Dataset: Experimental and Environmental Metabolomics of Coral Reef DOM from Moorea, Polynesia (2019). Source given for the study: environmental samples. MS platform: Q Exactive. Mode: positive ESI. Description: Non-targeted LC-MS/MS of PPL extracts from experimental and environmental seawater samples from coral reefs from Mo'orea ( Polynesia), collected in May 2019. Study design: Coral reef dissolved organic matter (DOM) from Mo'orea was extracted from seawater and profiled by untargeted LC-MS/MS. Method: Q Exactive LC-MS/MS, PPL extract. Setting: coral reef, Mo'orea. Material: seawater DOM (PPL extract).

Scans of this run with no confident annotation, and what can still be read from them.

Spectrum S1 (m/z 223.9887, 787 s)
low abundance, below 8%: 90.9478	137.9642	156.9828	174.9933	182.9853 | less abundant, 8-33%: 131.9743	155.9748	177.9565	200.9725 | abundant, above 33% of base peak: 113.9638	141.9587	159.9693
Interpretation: Likely inorganic or metal-containing ion. Confidence 0.80.

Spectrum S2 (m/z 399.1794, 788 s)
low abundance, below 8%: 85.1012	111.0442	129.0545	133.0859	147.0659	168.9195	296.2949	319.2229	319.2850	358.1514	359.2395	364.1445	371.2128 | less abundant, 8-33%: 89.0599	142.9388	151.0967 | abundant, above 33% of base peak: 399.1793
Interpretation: Precursor loses SO3 to 319.2229. Fragments with one fitting formula: 151.0967 C6H15O4+, 133.0859 C6H13O3+, 129.0545 C6H9O3+, 89.0599 C4H9O2+, 85.1012 C6H13+. No confident formula. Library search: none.

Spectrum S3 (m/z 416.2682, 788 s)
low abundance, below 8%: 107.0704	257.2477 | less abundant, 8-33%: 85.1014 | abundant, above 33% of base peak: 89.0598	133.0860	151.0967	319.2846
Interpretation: Fragment formulas: 319.2846 C18H39O4+, 89.0598 C4H9O2+. [M+NH4]+ of C18H38O7S; a weak lead is 2-[2-(2-dodecoxyethoxy)ethoxy]ethyl hydrogen sulfate, CCCCCCCCCCCCOCCOCCOCCOS(=O)(=O)O or something close to it. Confidence 0.52.
Chance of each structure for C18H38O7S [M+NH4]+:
  2-[2-(2-dodecoxyethoxy)ethoxy]ethyl hydrogen sulfate, CCCCCCCCCCCCOCCOCCOCCOS(=O)(=O)O: 0.41
  something else: 0.59
